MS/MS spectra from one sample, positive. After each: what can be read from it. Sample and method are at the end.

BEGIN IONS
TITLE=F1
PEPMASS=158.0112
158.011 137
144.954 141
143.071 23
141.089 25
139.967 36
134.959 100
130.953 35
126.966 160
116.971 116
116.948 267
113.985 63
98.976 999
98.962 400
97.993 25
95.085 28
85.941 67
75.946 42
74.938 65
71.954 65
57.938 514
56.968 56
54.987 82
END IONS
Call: Reads as inorganic or metal-containing ion. It comes off at 1016 s.

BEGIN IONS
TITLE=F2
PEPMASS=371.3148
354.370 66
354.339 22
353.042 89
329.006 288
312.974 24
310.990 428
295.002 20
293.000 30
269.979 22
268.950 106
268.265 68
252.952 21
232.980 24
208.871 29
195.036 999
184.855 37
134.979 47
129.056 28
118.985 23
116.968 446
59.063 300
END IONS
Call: Tentative composition C22H43O4+. This spectrum alone may not be enough to confirm it. Some main peaks are unassigned, so the spectrum may be mixed. It comes off at 1027 s.

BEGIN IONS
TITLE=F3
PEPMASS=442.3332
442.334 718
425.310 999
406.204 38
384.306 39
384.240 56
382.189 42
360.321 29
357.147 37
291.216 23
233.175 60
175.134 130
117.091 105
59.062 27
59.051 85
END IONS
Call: Ranked ion formulas (unconfirmed): C25H48NO3S+ 0.28. It comes off at 1033 s.

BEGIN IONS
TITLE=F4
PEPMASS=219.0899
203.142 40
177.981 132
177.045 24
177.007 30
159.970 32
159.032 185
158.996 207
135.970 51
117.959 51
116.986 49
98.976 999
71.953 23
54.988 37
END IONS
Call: Reads as metal adduct ion. It comes off at 1036 s.

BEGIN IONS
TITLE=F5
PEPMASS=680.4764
680.478 112 C42H67NO4P+ precursor
663.450 999 C42H64O4P+
607.385 336
551.325 241 C34H48O4P+
495.266 256 C30H40O4P+
439.199 54
END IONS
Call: [M+NH4]+ of C42H63O4P; probably Tris(2,4-di-tert-butylphenyl)phosphate, CC(C)(C)c1ccc(OP(=O)(Oc2ccc(C(C)(C)C)cc2C(C)(C)C)Oc2ccc(C(C)(C)C)cc2C(C)(C)C)c(C(C)(C)C)c1 or a near isomer. It comes off at 1042 s.
Structure candidates for C42H63O4P [M+NH4]+, most likely first: Tris(2,4-di-tert-butylphenyl)phosphate, CC(C)(C)c1ccc(OP(=O)(Oc2ccc(C(C)(C)C)cc2C(C)(C)C)Oc2ccc(C(C)(C)C)cc2C(C)(C)C)c(C(C)(C)C)c1: 36%; tris(3,5-ditert-butylphenyl) phosphate, CC(C)(C)c1cc(OP(=O)(Oc2cc(C(C)(C)C)cc(C(C)(C)C)c2)Oc2cc(C(C)(C)C)cc(C(C)(C)C)c2)cc(C(C)(C)C)c1: 4%; other: 60%

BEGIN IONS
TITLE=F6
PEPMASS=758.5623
758.567 999 C42H81NO8P+ precursor
503.101 5
429.086 10
415.031 6
355.071 6
341.014 6
281.049 17
184.073 199 C5H15NO4P+
END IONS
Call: Tentatively the lipid PC 34:2 (C42H80NO8P, [M+H]+). It comes off at 1053 s.

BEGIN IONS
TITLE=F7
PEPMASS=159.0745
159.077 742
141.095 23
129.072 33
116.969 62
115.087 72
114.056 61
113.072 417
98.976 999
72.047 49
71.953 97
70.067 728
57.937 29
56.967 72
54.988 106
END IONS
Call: Ion C6H11N2O3+, likely [M+H]+ of C6H10N2O3; structure open. Some main peaks are unassigned, so the spectrum may be mixed. It comes off at 1075 s.

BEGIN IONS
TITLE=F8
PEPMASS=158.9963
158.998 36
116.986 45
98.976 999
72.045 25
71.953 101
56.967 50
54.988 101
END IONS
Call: Reads as inorganic or metal-containing ion. It comes off at 1088 s.

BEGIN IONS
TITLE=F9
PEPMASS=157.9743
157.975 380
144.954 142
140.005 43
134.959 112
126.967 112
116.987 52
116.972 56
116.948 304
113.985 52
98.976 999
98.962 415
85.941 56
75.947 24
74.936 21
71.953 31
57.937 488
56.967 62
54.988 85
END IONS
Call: Reads as inorganic or metal-containing ion. It comes off at 1090 s.

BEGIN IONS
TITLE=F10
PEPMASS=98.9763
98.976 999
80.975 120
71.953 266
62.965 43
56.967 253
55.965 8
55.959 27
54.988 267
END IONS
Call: Reads as inorganic or metal-containing ion. It comes off at 1094 s.

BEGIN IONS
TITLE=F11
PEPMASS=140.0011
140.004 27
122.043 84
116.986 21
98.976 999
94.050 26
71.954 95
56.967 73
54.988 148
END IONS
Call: Reads as inorganic or metal-containing ion. It comes off at 1099 s.

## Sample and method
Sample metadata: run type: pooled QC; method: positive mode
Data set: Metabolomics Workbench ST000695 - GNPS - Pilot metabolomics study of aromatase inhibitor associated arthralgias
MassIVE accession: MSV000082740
